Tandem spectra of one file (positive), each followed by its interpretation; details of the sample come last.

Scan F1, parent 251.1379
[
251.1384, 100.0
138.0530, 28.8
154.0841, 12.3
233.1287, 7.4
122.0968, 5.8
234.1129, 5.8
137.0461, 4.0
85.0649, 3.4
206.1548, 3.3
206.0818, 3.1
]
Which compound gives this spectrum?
Ion formula probably C11H20N2NaO3+. This scan alone may not settle the call. Elutes at 0.8 min.
Chance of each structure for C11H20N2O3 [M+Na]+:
- 7% Leucylproline, CC(C)CC(N)C(=O)N1CCCC1C(=O)O
- 4% H-Ile-Pro-OH, CCC(C)C(N)C(=O)N1CCCC1C(=O)O
- 89% not listed

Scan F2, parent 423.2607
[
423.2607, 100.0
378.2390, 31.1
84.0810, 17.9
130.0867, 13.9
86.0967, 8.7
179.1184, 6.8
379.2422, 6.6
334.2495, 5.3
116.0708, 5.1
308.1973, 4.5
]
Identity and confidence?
Ion formula probably C21H35N4O5+. Elutes at 0.8 min.

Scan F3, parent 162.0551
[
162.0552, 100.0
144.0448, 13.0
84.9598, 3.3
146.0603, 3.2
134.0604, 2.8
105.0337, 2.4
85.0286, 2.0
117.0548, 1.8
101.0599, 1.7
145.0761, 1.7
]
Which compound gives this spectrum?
Ion C9H8NO2+, likely [M+H]+ of C9H7NO2; structure open. Elutes at 0.8 min.
Chance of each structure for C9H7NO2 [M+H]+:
- 5% 2-iminochromen-6-ol, N=c1ccc2cc(O)ccc2o1
- 4% Quinoline-4,8-diol, Oc1ccnc2c(O)cccc12
- 4% 1,6-dihydroquinoline-4,7-dione, O=C1C=c2[nH]ccc(=O)c2=CC1
- 87% not listed

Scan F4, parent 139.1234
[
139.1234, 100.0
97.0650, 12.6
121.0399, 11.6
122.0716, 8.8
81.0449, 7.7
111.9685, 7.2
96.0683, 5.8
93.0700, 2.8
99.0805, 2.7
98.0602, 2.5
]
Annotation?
Ion formula probably C8H15N2+. This spectrum alone may not be enough to confirm it. Elutes at 0.8 min.

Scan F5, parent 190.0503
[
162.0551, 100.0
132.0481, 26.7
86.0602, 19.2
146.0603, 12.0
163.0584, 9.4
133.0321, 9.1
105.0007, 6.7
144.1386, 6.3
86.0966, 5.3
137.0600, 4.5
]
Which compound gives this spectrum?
[M+H]+ of C10H7NO3; best candidate, uncertain: Kynurenic acid, O=C(O)c1cc(=O)c2ccccc2[nH]1. Elutes at 0.8 min.
Chance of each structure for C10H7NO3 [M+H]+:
- 55% Kynurenic acid, O=C(O)c1cc(=O)c2ccccc2[nH]1
- 5% 8-hydroxy-2-quinolinecarboxylic acid, O=C(O)c1ccc2cccc(O)c2n1
- 40% not listed

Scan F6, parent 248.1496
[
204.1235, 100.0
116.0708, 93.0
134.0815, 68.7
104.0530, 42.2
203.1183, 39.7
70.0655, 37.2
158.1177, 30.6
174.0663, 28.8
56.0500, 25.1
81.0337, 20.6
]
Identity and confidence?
Ion formula probably C11H22NO5+. Elutes at 0.8 min.

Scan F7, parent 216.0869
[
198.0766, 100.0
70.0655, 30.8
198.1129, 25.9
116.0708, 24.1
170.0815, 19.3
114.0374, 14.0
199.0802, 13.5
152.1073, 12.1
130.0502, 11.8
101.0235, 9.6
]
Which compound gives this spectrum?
[M+H]+ of C9H13NO5, probably Succinyl-L-proline, O=C(O)CCC(=O)N1CCCC1C(=O)O. Elutes at 0.8 min.
Chance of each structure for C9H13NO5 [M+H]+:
- 81% Succinyl-L-proline, O=C(O)CCC(=O)N1CCCC1C(=O)O
- 19% not listed

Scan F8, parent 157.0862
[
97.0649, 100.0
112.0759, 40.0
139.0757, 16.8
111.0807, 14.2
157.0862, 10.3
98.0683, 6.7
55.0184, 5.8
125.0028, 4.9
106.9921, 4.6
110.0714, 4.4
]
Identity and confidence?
Ion C8H13O3+, likely [M+H]+ of C8H12O3; structure open. Elutes at 0.9 min.
Chance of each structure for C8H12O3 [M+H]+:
- 14% 6-(2-oxopropyl)oxan-2-one, CC(=O)CC1CCCC(=O)O1
- 8% 5-butanoyloxolan-2-one, CCCC(=O)C1CCC(=O)O1
- 4% 3-(3-oxobutyl)oxolan-2-one, CC(=O)CCC1CCOC1=O
- 74% not listed

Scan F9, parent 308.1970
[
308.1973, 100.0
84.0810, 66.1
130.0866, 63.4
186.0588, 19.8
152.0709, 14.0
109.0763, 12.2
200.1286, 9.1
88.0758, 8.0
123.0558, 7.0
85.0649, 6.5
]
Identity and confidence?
Ion formula probably C16H26N3O3+. Likely class: Carboxylic acids and derivatives. Elutes at 0.9 min.

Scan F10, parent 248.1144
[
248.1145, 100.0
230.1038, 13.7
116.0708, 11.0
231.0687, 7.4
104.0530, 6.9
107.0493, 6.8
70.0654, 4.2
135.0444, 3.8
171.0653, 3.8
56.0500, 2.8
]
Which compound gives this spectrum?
Ion formula probably C11H14N5O2+. Elutes at 0.9 min.

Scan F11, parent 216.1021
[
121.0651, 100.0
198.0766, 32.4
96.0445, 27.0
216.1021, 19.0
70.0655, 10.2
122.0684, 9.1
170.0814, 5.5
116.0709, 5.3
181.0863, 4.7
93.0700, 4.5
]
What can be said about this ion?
Ion C13H14NO2+, likely [M+H]+ of C13H13NO2; structure open. Elutes at 0.9 min.
Chance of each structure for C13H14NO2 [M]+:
- 19% Oc1ccc(CC[n+]2cccc(O)c2)cc1 (in silico)
- 81% not listed

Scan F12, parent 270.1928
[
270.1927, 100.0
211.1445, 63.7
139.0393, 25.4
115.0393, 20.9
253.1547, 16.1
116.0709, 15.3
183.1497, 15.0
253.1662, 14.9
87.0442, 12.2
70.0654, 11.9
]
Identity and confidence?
Ion C12H24N5O2+, likely [M+H]+ of C12H23N5O2; structure open. Elutes at 0.9 min.
Chance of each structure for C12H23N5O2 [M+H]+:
- 32% cyclo(L-Leu-Arg), CC(C)CC1NC(=O)C(CCCNC(=N)N)NC1=O
- 5% CCC(C)C1NC(=O)C(CCCNC(=N)N)NC1=O (in silico)
- 63% not listed

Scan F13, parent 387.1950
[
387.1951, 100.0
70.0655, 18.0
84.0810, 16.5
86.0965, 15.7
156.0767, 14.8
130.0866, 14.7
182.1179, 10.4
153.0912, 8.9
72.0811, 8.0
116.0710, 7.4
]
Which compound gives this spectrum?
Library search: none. No formula scored well. Small ions: 156.0767 C6H10N3O2+, 130.0866 C6H12NO2+, 116.0710 C5H10NO2+, 86.0965 C5H12N+, 84.0810 C5H10N+, 72.0811 C4H10N+, 70.0655 C4H8N+. Elutes at 0.9 min.

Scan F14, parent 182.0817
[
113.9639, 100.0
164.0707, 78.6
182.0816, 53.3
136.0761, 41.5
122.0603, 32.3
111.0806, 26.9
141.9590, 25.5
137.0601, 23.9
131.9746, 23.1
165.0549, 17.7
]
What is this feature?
Ion C9H12NO3+, likely [M+H]+ of C9H11NO3; structure open. Elutes at 0.9 min.

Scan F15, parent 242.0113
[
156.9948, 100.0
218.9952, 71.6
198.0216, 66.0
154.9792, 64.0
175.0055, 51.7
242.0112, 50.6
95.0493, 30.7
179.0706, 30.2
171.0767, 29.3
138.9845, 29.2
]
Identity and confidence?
Probably not a sample metabolite as such: iron adduct ion, FeC8H12NO4+. Elutes at 0.9 min.

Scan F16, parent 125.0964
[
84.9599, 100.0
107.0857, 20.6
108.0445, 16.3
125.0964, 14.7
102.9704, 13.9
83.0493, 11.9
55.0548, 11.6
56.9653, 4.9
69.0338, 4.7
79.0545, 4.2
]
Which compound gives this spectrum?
Ion C8H13O+, likely [M+H]+ of C8H12O; structure open. Some main peaks are unassigned, so the spectrum may be mixed. Elutes at 0.9 min.

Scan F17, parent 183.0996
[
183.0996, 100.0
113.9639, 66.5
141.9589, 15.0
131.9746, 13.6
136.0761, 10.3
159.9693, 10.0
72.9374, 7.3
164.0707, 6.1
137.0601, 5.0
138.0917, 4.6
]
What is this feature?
Likely inorganic or metal-containing ion. Elutes at 0.9 min.

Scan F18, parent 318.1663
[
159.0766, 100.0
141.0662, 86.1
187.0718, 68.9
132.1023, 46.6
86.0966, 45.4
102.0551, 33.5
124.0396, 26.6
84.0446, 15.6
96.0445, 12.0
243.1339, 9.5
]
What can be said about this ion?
[M+H]+ of C13H23N3O6; a weak lead is Gly-Glu-Leu, CC(C)CC(NC(=O)C(CCC(=O)O)NC(=O)CN)C(=O)O or something close to it. Elutes at 1.0 min.
Chance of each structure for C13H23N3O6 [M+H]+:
- 33% Gly-Glu-Leu, CC(C)CC(NC(=O)C(CCC(=O)O)NC(=O)CN)C(=O)O
- 9% Gly-Glu-Ile, CCC(C)C(NC(=O)C(CCC(=O)O)NC(=O)CN)C(=O)O
- 58% not listed

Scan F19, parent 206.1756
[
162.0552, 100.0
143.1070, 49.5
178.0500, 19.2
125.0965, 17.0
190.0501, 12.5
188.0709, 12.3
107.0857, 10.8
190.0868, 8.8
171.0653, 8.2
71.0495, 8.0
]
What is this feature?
Ion C10H24NO3+, likely [M+NH4]+ of C10H20O3; structure open. Elutes at 1.0 min.

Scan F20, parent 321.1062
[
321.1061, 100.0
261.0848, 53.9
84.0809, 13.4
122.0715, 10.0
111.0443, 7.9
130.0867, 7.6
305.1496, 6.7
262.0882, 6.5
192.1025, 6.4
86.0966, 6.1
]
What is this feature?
Ion formula probably C13H18N2NaO6+. Another ion of the same compound would help confirm this. Elutes at 1.0 min.

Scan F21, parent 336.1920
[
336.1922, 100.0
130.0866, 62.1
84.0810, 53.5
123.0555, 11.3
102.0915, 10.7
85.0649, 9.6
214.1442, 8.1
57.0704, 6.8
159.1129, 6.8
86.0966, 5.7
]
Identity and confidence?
Ion C17H26N3O4+, likely [M+H]+ of C17H25N3O4; structure open. Elutes at 1.0 min.

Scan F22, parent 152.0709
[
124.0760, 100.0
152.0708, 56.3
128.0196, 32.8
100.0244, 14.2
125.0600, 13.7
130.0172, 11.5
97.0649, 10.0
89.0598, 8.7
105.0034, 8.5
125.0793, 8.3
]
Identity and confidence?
Ion C8H10NO2+, likely [M+H]+ of C8H9NO2; structure open. Elutes at 1.0 min.

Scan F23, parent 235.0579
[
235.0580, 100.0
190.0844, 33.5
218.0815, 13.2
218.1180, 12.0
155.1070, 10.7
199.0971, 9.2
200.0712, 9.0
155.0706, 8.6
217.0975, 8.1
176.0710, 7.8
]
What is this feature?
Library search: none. No formula scored well. Small ions: 155.0706 C8H11O3+. Elutes at 1.0 min.

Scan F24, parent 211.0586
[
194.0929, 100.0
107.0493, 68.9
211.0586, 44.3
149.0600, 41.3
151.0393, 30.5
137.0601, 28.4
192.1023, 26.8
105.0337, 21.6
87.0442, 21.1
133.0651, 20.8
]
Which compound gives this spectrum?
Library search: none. No formula scored well. Small ions: 137.0601 C8H9O2+, 107.0493 C7H7O+, 87.0442 C4H7O2+. Elutes at 1.0 min.

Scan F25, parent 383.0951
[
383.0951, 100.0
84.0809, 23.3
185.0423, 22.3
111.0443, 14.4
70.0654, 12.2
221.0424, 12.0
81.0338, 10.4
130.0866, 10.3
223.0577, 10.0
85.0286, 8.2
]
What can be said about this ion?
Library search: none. No formula scored well. Neutral losses: C6H10O5 to 221.0424. Small ions: 130.0866 C6H12NO2+, 111.0443 C6H7O2+, 85.0286 C4H5O2+, 84.0809 C5H10N+, 81.0338 C5H5O+, 70.0654 C4H8N+. Elutes at 1.0 min.

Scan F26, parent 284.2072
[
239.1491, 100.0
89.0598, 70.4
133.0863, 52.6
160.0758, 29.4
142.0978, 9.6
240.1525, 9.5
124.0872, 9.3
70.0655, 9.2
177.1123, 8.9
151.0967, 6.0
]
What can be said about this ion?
[M+NH4]+ of C12H26O6; best candidate, uncertain: 3,6,9,12,15-Pentaoxaheptadecan-1-ol, CCOCCOCCOCCOCCOCCO. Elutes at 1.0 min.
Chance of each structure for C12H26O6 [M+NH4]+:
- 51% 3,6,9,12,15-Pentaoxaheptadecan-1-ol, CCOCCOCCOCCOCCOCCO
- 49% not listed

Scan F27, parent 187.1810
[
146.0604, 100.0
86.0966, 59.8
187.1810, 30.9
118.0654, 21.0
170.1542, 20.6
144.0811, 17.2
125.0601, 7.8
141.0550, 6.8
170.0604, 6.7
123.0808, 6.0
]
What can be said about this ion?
Ion C10H23N2O+, likely [M+H]+ of C10H22N2O; structure open. Some main peaks are unassigned, so the spectrum may be mixed. Elutes at 1.1 min.

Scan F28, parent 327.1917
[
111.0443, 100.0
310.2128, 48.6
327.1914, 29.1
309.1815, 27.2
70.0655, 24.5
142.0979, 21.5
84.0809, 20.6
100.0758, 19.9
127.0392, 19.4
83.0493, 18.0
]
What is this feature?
Ion formula probably C16H27N2O5+. Elutes at 1.1 min.
Chance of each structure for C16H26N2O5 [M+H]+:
- 15% CCN(CC)C1C2OCC(O2)C(NCc2ccc(CO)o2)C1O
- 10% COCC(=O)NC1C=CC(CC(=O)N2CCCCC2)OC1CO
- 75% not listed

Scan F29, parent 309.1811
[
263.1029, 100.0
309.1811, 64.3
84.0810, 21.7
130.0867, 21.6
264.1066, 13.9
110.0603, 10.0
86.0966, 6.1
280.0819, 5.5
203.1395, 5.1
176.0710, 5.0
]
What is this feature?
Ion formula probably C16H25N2O4+. Another ion of the same compound would help confirm this. Elutes at 1.1 min.

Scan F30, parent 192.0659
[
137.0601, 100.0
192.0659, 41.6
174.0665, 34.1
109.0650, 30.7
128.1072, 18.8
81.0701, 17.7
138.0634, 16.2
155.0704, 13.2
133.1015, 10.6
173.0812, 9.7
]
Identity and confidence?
Ion formula probably C10H10NO3+. Possibly formed in the source. Elutes at 1.1 min.

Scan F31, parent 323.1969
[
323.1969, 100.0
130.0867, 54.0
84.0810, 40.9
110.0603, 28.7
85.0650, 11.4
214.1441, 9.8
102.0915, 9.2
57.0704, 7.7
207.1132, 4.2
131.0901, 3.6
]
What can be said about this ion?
Ion formula probably C17H27N2O4+. Elutes at 1.1 min.

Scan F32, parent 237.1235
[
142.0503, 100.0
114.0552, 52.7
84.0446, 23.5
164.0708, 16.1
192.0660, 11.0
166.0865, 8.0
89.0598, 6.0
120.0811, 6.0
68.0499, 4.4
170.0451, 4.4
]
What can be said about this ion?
Ion C12H17N2O3+, likely [M+H]+ of C12H16N2O3; structure open. This scan alone may not settle the call. Elutes at 1.1 min.
Chance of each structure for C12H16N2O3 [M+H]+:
- 28% 2-(hexanoylamino)pyridine-3-carboxylic acid, CCCCCC(=O)Nc1ncccc1C(=O)O
- 13% 2-(3-methylpentanoylamino)pyridine-3-carboxylic acid, CCC(C)CC(=O)Nc1ncccc1C(=O)O
- 10% 2-(2,3-dimethylbutanoylamino)pyridine-3-carboxylic acid, CC(C)C(C)C(=O)Nc1ncccc1C(=O)O
- 49% not listed

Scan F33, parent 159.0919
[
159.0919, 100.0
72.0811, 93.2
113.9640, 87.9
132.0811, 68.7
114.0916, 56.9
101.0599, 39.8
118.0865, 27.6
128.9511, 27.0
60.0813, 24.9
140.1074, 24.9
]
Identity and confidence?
Ion formula probably C10H11N2+. Elutes at 1.1 min.

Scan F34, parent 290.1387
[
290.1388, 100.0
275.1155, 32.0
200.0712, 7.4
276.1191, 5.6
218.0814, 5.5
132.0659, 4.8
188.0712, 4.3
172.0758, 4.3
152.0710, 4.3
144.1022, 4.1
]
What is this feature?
Ion C16H20NO4+, likely [M+H]+ of C16H19NO4; structure open. This scan alone may not settle the call. Elutes at 1.1 min.

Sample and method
Source: Homo sapiens
Instrument: Q Exactive
Study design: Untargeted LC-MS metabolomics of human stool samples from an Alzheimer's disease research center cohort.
Material: stool
Title: U19 Stanford ADRC Samples
Accession: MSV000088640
